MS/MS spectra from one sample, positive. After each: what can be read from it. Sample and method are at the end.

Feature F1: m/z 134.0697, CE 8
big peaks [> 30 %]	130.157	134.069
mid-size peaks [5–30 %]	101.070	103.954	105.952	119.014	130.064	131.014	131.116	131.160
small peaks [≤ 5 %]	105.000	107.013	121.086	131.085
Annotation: By mass alone: 101.070 C4H9N2O+. Formula: undetermined. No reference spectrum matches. tR 17.9 min.

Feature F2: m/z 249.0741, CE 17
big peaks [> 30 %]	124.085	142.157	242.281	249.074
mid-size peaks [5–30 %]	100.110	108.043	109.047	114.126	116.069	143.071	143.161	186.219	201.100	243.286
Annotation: By mass alone: 124.085 C6H10N3+. Formula: undetermined. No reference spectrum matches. tR 18.0 min.

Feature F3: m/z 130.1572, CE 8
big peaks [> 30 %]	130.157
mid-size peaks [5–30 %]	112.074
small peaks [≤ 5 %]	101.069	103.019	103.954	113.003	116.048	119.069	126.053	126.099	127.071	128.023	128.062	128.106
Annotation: Formula: undetermined. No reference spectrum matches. tR 18.3 min.

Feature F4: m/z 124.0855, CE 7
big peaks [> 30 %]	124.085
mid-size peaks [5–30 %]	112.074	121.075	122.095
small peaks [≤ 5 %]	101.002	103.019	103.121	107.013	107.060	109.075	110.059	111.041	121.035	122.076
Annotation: By mass alone: 109.075 C6H9N2+. Formula: undetermined. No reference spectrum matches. tR 18.3 min.

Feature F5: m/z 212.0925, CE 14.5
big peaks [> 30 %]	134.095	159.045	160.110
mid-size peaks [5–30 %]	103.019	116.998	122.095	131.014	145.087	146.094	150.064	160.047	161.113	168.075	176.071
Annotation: Mass differences fit 2 H2O to 176.071. By mass alone: 134.095 C9H12N+, 122.095 C8H12N+. Formula: undetermined. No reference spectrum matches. tR 18.3 min.

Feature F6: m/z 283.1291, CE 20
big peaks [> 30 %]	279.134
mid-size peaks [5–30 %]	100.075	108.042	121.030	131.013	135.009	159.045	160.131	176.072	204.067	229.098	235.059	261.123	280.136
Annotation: Best ion formula, uncertain: C10H23N2O5S+. This scan alone may not settle the call. Much of the strong signal is not assigned to this ion. tR 18.4 min.

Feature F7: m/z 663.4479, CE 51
big peaks [> 30 %]	327.074 [C18H16O4P+]	383.136 [C22H24O4P+]	439.199 [C26H32O4P+]	440.203	495.260 [C30H40O4P+]
mid-size peaks [5–30 %]	109.099	112.074	116.106	147.115 [C11H15+]	164.927	195.061	282.275	384.140	496.264
Annotation: [M+H]+ of C42H63O4P; a weak lead is Tris(2,4-di-tert-butylphenyl)phosphate, CC(C)(C)c1ccc(OP(=O)(Oc2ccc(C(C)(C)C)cc2C(C)(C)C)Oc2ccc(C(C)(C)C)cc2C(C)(C)C)c(C(C)(C)C)c1 or something close to it. tR 18.6 min.
Candidates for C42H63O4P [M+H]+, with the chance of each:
Tris(2,4-di-tert-butylphenyl)phosphate, CC(C)(C)c1ccc(OP(=O)(Oc2ccc(C(C)(C)C)cc2C(C)(C)C)Oc2ccc(C(C)(C)C)cc2C(C)(C)C)c(C(C)(C)C)c1 (0.39)
something else (0.61)

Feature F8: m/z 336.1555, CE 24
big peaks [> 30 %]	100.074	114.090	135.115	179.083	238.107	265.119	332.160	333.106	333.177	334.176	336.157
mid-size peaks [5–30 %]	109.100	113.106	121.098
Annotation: Reads as metal adduct ion. tR 18.7 min.

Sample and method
Organism or sample type: Homo sapiens
Acquired on: Agilent 6550 QTOF
Sample metadata: material: follicular fluid; method: HILIC positive mode; sample source: Follicular fluid; fertility status: Control
Study: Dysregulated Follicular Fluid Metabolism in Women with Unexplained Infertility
